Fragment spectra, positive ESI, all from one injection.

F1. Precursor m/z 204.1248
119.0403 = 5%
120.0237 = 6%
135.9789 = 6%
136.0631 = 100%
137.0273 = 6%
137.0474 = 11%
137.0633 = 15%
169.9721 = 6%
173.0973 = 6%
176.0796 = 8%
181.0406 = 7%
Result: C10H14N5+; most likely C10H13N5 as [M+H]+. No structure assigned. Likely class: Imidazopyrimidines. Elutes at 160 s.
Fragment ions: m/z 136.0631 C5H6N5+ (loss of C5H8)
Structure candidates for C10H13N5 [M+H]+, most likely first: 0.12 CC(C)=CCn1cnc2ncnc-2c1N; 0.03 3-(3-methylbut-2-enyl)-9H-purin-6-imine, CC(C)=CCn1cnc(=N)c2nc[nH]c21; 0.85 other

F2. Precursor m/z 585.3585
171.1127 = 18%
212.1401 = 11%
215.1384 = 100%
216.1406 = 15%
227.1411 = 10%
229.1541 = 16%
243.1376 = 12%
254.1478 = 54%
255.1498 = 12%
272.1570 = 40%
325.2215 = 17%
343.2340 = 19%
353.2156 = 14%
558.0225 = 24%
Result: C27H49N6O8+; most likely C27H48N6O8 as [M+H]+. No structure assigned. Likely class: Polypeptides. This scan alone may not settle the call. Elutes at 180 s.
Fragment ions: m/z 272.1570 C7H22N5O6+; m/z 254.1478 C7H20N5O5+; m/z 227.1411 C11H19N2O3+; m/z 212.1401 C10H18N3O2+; m/z 171.1127 C8H15N2O2+

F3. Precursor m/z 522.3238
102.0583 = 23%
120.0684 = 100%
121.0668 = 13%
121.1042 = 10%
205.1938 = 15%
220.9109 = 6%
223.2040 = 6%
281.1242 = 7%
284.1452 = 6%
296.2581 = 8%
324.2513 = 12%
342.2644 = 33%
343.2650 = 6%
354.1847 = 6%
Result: Tentative composition C25H48NO10+. This scan alone may not settle the call. Much of the strong signal is not assigned to this ion. Elutes at 254 s.

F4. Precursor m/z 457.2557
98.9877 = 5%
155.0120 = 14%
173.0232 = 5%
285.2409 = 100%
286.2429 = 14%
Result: A weak lead: LPG 14:0, C20H41O9P, [M+H]+. Elutes at 326 s.
Fragment ions: m/z 285.2409 C17H33O3+

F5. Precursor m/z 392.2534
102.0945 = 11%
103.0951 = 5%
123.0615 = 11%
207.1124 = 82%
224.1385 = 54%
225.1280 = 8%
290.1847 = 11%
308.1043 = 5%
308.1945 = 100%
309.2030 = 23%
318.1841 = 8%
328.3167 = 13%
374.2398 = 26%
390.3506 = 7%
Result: C21H34N3O4+; most likely C21H33N3O4 as [M+H]+. No structure assigned. Likely class: Benzene and substituted derivatives. This scan alone may not settle the call. Elutes at 343 s.
Fragment ions: m/z 318.1841 C17H24N3O3+ (loss of C4H10O); m/z 290.1847 C16H24N3O2+; m/z 224.1385 C11H18N3O2+; m/z 207.1124 C11H15N2O2+
Structure candidates for C21H33N3O4 [M+H]+, most likely first: 0.04 CC(C)(C)C(=O)Nc1cc(NC(=O)C(C)(C)C)c(O)c(NC(=O)C(C)(C)C)c1 (in silico); 0.03 CC(C)CC(=O)Nc1cc(NC(=O)CC(C)C)c(O)c(NC(=O)CC(C)C)c1 (in silico); 0.03 CCCCC(=O)Nc1cc(NC(=O)CCCC)c(O)c(NC(=O)CCCC)c1 (in silico); 0.90 other

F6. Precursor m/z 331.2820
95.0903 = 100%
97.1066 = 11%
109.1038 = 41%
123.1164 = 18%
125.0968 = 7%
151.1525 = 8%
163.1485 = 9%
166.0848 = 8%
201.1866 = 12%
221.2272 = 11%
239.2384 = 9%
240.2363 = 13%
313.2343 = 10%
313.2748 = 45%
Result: Ion formula C19H39O4+; adduct and structure open. Much of the strong signal is not assigned to this ion. Elutes at 437 s.

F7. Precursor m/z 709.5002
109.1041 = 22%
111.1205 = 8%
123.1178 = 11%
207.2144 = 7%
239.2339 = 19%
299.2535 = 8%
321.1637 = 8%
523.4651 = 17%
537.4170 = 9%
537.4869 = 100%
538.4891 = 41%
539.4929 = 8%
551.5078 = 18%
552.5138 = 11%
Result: C37H74O10P+; most likely C37H73O10P as [M+H]+. No structure assigned. Likely class: Glycerophospholipids. Elutes at 471 s.
Fragment ions: m/z 551.5078 C35H67O4+; m/z 537.4869 C34H65O4+; m/z 123.1178 C9H15+

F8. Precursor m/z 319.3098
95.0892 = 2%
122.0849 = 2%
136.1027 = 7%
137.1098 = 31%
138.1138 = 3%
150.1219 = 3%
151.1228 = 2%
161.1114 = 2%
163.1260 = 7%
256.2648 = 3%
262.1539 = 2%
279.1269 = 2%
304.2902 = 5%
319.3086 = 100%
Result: Ion formula C21H39N2+; adduct and structure open. This scan alone may not settle the call. Elutes at 530 s.

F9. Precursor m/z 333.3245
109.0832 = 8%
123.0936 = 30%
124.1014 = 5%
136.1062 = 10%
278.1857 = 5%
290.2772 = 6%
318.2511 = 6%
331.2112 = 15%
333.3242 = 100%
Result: Ion formula C22H41N2+; adduct and structure open. This scan alone may not settle the call. Elutes at 561 s.

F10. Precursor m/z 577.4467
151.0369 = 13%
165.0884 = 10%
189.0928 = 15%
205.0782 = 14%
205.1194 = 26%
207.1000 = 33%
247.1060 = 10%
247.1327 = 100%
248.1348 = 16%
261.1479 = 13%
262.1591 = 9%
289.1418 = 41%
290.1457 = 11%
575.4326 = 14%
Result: Tentative composition C35H61O6+. Elutes at 563 s.
Fragment ions: m/z 289.1418 C17H21O4+; m/z 261.1479 C16H21O3+; m/z 247.1327 C15H19O3+; m/z 189.0928 C12H13O2+

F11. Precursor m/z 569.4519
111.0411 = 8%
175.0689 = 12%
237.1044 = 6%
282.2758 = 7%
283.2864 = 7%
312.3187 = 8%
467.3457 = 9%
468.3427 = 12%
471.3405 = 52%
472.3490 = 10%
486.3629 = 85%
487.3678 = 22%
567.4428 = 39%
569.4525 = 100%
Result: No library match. Formula candidates: C32H61N2O6+ (score 0.13, explains 64%). Elutes at 602 s.

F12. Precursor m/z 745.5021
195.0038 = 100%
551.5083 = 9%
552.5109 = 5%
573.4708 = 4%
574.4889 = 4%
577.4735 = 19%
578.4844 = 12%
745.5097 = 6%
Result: Tentative composition C38H75NaO10P+. Elutes at 642 s.
Fragment ions: m/z 745.5097 C38H75NaO10P+ (precursor); m/z 551.5083 C35H67O4+; m/z 195.0038 C3H9NaO6P+

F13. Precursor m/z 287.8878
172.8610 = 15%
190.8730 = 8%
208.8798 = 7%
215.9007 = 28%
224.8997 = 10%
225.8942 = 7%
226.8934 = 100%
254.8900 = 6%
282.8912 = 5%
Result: Likely inorganic or metal-containing ion. Elutes at 765 s.

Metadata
Sample origin: Bacillus subtilis
Mass spectrometer: maXis
Study design: Bacillus subtilis EA-CB0015 morphotype strains (ML, S, T, and the combined MLDT) were compared with the wild type. Intracellular and extracellular methanol-water extracts were profiled by LC-MS/MS to see how metabolite profiles differ between morphotypes.
Genotype: morphotype S
Strain: EA-CB0015
Title: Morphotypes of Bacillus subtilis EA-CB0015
